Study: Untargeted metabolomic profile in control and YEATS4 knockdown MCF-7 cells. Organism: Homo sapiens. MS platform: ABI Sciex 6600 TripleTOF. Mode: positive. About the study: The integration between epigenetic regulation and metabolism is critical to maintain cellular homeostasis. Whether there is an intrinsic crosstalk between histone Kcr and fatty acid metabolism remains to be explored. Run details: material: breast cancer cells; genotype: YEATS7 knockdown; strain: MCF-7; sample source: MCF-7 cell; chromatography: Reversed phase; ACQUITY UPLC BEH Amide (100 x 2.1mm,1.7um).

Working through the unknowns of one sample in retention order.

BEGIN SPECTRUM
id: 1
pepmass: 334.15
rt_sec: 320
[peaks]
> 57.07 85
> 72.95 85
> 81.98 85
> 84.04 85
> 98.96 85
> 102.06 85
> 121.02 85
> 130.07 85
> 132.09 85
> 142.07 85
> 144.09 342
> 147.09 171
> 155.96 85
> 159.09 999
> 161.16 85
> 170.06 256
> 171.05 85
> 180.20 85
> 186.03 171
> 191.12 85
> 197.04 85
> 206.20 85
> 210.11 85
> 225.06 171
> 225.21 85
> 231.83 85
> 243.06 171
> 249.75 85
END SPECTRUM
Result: Ion formula probably C20H20N3O2+. This spectrum alone may not be enough to confirm it.

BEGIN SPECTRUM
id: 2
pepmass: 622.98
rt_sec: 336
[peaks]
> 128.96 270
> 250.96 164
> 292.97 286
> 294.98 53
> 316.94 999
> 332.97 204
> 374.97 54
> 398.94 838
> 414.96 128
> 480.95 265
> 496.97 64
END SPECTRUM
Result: Likely inorganic or metal-containing ion.

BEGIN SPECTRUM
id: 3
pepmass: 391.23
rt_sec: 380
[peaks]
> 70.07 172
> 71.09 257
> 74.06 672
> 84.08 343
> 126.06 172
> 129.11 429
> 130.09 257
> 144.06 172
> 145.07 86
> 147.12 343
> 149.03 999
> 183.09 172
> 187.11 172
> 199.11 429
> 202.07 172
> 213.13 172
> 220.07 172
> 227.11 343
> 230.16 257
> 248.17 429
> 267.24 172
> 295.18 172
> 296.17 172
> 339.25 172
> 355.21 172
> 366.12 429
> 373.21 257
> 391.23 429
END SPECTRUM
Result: Ion formula probably C17H35N4O4S+. This spectrum alone may not be enough to confirm it.

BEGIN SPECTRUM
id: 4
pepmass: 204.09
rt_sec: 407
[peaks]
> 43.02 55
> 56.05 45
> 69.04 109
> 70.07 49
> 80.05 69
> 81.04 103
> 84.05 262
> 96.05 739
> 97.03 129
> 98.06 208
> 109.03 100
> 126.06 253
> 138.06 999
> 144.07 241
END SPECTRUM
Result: Ion formula probably C7H14N3O4+. This spectrum alone may not be enough to confirm it.

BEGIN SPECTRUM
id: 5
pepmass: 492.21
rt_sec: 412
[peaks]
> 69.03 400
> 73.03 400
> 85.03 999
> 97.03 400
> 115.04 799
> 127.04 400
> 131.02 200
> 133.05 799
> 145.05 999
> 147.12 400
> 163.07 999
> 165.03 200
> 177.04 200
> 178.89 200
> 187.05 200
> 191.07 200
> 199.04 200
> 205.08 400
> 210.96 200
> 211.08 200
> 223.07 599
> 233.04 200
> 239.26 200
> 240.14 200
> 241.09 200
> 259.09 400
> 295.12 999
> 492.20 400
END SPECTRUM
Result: Ion formula probably C21H34NO12+.

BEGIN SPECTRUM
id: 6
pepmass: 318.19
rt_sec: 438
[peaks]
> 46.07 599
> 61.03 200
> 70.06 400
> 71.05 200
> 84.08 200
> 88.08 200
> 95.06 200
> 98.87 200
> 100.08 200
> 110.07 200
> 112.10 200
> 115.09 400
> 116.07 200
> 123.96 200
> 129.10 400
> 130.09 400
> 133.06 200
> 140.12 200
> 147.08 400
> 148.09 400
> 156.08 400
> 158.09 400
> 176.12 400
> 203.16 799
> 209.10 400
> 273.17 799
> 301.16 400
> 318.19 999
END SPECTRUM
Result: Ion formula probably C15H28NO6+. This spectrum alone may not be enough to confirm it.

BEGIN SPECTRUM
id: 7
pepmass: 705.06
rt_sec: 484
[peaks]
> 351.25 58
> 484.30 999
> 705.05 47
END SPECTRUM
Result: Likely multiply charged ion. Another ion of the same compound would help confirm this. The spectrum may be mixed.

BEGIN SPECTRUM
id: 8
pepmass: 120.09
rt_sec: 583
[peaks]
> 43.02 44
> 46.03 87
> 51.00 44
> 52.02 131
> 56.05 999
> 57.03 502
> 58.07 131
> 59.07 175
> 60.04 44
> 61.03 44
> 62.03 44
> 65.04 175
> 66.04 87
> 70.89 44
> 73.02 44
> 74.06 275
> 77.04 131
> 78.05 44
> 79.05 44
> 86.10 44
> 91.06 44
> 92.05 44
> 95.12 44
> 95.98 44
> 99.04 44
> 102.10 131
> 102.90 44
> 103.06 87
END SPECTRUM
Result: Ion formula probably C5H14NS+.

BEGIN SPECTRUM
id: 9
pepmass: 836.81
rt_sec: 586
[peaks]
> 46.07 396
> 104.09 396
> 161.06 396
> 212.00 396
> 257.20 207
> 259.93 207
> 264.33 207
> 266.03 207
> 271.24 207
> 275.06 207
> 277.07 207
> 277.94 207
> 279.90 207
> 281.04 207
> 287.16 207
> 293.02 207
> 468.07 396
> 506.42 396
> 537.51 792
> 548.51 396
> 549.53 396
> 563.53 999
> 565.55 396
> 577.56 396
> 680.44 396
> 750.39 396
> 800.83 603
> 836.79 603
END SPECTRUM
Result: Ion formula probably C53H106NO5+.
